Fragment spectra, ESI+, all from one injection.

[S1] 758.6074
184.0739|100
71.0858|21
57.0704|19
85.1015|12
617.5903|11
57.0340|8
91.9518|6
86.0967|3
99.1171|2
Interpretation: Best ion formula, uncertain: C43H85NO7P+. Another ion of the same compound would help confirm this. Estimated probability 0.69. The spectrum may be mixed. Retention 15.4 min. Energy setting: 27.5.
Peaks: m/z 57.0340 C3H5O+ | m/z 57.0704 C4H9+ | m/z 71.0858 C5H11+ | m/z 85.1015 C6H13+ | m/z 184.0739 C5H15NO4P+ | m/z 617.5903 C41H77O3+

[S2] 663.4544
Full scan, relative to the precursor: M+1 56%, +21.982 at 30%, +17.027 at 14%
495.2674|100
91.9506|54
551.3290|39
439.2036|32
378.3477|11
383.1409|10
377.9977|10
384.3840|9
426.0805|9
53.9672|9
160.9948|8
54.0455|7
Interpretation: Likely Tris(2,4-di-tert-butylphenyl)phosphate, CC(C)(C)c1ccc(OP(=O)(Oc2ccc(C(C)(C)C)cc2C(C)(C)C)Oc2ccc(C(C)(C)C)cc2C(C)(C)C)c(C(C)(C)C)c1 or a close isomer (C42H63O4P, [M+H]+). Estimated probability 0.84. Retention 15.3 min. Energy setting: 27.5.
Structure candidates for C42H63O4P [M+H]+, most likely first: Tris(2,4-di-tert-butylphenyl)phosphate, CC(C)(C)c1ccc(OP(=O)(Oc2ccc(C(C)(C)C)cc2C(C)(C)C)Oc2ccc(C(C)(C)C)cc2C(C)(C)C)c(C(C)(C)C)c1, p=0.37 | tris(3,5-ditert-butylphenyl) phosphate, CC(C)(C)c1cc(OP(=O)(Oc2cc(C(C)(C)C)cc(C(C)(C)C)c2)Oc2cc(C(C)(C)C)cc(C(C)(C)C)c2)cc(C(C)(C)C)c1, p=0.04 | other, p=0.59
Peaks: m/z 383.1409 C22H24O4P+ | m/z 439.2036 C26H32O4P+ | m/z 495.2674 C30H40O4P+ | m/z 551.3290 C34H48O4P+

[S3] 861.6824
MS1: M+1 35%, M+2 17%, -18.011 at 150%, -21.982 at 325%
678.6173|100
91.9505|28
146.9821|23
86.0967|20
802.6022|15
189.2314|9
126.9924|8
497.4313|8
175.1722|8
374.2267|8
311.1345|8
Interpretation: Probably SM 44:3;O2, C49H95N2O6P, as [M+Na]+. Another ion of the same compound would help confirm this. Estimated probability 0.79. Retention 15.3 min. Energy setting: 27.5.
Peaks: m/z 86.0967 C5H12N+ | m/z 146.9821 C2H5NaO4P+

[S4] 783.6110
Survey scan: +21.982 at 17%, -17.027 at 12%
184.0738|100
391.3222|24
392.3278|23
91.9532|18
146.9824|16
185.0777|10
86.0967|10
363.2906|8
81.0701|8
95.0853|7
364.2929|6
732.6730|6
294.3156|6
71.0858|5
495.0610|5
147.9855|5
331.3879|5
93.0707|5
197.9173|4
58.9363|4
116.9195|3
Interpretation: Best ion formula, uncertain: C45H85NO7P+. Likely class: Glycerophospholipids. What was isolated is the M+1 isotope of that ion. Estimated probability 0.89. Retention 15.5 min. Energy setting: 27.5.

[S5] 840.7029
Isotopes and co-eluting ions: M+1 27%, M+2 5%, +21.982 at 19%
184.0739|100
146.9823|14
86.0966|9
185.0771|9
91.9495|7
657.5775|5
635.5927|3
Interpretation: Probably SM 44:3;O2, C49H95N2O6P, as [M+H]+. What was isolated is the M+1 isotope of that ion. Estimated probability 0.79. Retention 15.3 min. Energy setting: 27.5.

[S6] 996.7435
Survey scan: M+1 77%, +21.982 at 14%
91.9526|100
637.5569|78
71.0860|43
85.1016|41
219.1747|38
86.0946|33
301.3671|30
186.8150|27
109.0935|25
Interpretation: Fragments with one fitting formula: 85.1016 C6H13+, 71.0860 C5H11+. Retention 15.4 min. Energy setting: 27.5.

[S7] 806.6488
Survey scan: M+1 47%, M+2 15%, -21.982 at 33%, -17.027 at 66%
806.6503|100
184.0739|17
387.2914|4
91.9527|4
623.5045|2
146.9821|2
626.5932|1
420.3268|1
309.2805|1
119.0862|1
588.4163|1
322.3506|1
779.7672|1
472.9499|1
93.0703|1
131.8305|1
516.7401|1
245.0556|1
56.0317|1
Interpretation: Best ion formula, uncertain: C48H89NO6P+. Another ion of the same compound would help confirm this. Estimated probability 0.51. Retention 15.3 min. Energy setting: 27.5.
Peaks: m/z 93.0703 C7H9+ | m/z 119.0862 C9H11+ | m/z 184.0739 C5H15NO4P+ | m/z 309.2805 C20H37O2+ | m/z 322.3506 C22H44N+ | m/z 387.2914 C25H39O3+ | m/z 806.6503 C48H89NO6P+ (precursor)

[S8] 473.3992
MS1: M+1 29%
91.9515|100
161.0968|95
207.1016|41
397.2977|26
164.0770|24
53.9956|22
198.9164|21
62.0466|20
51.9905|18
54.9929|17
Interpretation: Best ion formula, uncertain: C31H53O3+. A better scan would help confirm this. Much of the strong signal is not assigned to this ion. Retention 15.4 min. Energy setting: 27.5.

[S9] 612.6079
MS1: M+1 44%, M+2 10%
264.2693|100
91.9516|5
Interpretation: Best ion formula, uncertain: C42H78NO+. Another ion of the same compound would help confirm this. Estimated probability 0.70. Retention 15.3 min. Energy setting: 27.5.
Peaks: m/z 264.2693 C18H34N+

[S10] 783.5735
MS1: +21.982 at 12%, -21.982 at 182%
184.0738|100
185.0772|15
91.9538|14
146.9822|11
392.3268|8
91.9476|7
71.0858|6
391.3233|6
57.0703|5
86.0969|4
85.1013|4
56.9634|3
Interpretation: Probably PC 36:4, C44H80NO8P, as [M+H]+. What was isolated is the M+1 isotope of that ion. Estimated probability 0.88. Retention 15.4 min. Energy setting: 27.5.

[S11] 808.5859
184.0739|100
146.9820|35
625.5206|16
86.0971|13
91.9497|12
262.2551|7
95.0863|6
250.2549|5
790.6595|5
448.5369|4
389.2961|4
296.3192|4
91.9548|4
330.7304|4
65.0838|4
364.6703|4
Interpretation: Likely formula C46H82NO8P ([M+H]+, ion C46H83NO8P+). Likely class: Glycerophospholipids. A better scan would help confirm this. Estimated probability 0.93. The spectrum may be mixed. Retention 15.4 min. Energy setting: 27.5.
Peaks: m/z 86.0971 C5H12N+ | m/z 95.0863 C7H11+ | m/z 184.0739 C5H15NO4P+ | m/z 250.2549 C17H32N+ | m/z 262.2551 C18H32N+

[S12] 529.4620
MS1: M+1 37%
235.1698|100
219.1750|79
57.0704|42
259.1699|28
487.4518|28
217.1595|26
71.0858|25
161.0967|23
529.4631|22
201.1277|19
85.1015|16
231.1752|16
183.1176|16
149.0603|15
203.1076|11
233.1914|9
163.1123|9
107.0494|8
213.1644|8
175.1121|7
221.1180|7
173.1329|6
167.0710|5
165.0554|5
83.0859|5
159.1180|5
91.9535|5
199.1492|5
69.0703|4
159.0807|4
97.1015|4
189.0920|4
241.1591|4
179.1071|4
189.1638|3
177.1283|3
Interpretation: Best ion formula, uncertain: C35H61O3+. Estimated probability 0.69. Retention 15.4 min. Energy setting: 27.5.
Structure candidates, most likely first: CCCCCCCCCCCCCCCCCCOC(=O)CC(O)c1cc(C(C)(C)C)c(O)c(C(C)(C)C)c1 as [M+H-H2O]+, p=0.30 | CCCCCCCCCCCCCCCCCCOC(=O)C=Cc1cc(C(C)(C)C)c(O)c(C(C)(C)C)c1 as [M+H]+, p=0.12 | other, p=0.58
Peaks: m/z 57.0704 C4H9+ | m/z 69.0703 C5H9+ | m/z 71.0858 C5H11+ | m/z 83.0859 C6H11+ | m/z 85.1015 C6H13+ | m/z 107.0494 C7H7O+ | m/z 149.0603 C9H9O2+ | m/z 159.0807 C11H11O+ | m/z 159.1180 C12H15+ | m/z 161.0967 C11H13O+ | m/z 163.1123 C11H15O+ | m/z 165.0554 C9H9O3+ | m/z 167.0710 C9H11O3+ | m/z 173.1329 C13H17+ | m/z 175.1121 C12H15O+ | m/z 183.1176 C14H15+ | m/z 199.1492 C15H19+ | m/z 201.1277 C14H17O+ | m/z 203.1076 C13H15O2+ | m/z 213.1644 C16H21+ | m/z 217.1595 C15H21O+ | m/z 219.1750 C15H23O+ | m/z 221.1180 C13H17O3+ | m/z 231.1752 C16H23O+ | m/z 233.1914 C16H25O+ | m/z 235.1698 C15H23O2+ | m/z 259.1699 C17H23O2+ | m/z 487.4518 C33H59O2+ (loss of C2H2O) | m/z 529.4631 C35H61O3+ (precursor)

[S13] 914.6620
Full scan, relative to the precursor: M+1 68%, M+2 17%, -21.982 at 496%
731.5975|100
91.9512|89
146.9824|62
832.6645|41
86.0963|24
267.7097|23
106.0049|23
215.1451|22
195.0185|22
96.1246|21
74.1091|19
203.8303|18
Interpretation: Tentatively the lipid PC 44:5 (C52H94NO8P, [M+Na]+). Another ion of the same compound would help confirm this. Estimated probability 0.64. Retention 15.3 min. Energy setting: 27.5.
Peaks: m/z 86.0963 C5H12N+ | m/z 146.9824 C2H5NaO4P+ | m/z 195.0185 C7H9NaO3P+ | m/z 215.1451 C15H19O+

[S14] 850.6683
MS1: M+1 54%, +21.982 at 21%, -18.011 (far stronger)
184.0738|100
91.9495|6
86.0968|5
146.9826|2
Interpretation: Probably PC O-42:5, C50H92NO7P, as [M+H]+. Estimated probability 0.87. Retention 15.4 min. Energy setting: 27.5.
Peaks: m/z 86.0968 C5H12N+ | m/z 184.0738 C5H15NO4P+

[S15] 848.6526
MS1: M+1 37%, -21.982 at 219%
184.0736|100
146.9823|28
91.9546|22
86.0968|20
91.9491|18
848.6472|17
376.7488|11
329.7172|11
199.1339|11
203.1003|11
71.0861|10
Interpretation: Tentatively the lipid PC O-42:6 (C50H90NO7P, [M+H]+). A better scan would help confirm this. Estimated probability 0.66. Retention 15.4 min. Energy setting: 27.5.
Peaks: m/z 71.0861 C5H11+ | m/z 86.0968 C5H12N+ | m/z 184.0736 C5H15NO4P+ | m/z 199.1339 C11H19O3+ | m/z 848.6472 C50H91NO7P+ (precursor)

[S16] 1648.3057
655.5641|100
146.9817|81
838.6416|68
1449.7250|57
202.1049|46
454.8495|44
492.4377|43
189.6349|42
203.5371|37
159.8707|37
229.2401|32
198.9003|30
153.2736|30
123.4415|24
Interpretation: Best ion formula, uncertain: C96H181N2O14P2+. Another ion of the same compound would help confirm this. Much of the strong signal is not assigned to this ion. Retention 15.3 min. Energy setting: 27.5.

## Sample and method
Organism: Mus musculus
Acquired on: Thermo Q Exactive Orbitrap
Run details: treatment: dimethyl fumarate; medium: linoleic acid-enriched diet; material: blood plasma; sample source: Plasma; diet: LA; chromatography: Reversed phase; Thermo Acclaim C30 (150 x 2.1mm,3um)
Data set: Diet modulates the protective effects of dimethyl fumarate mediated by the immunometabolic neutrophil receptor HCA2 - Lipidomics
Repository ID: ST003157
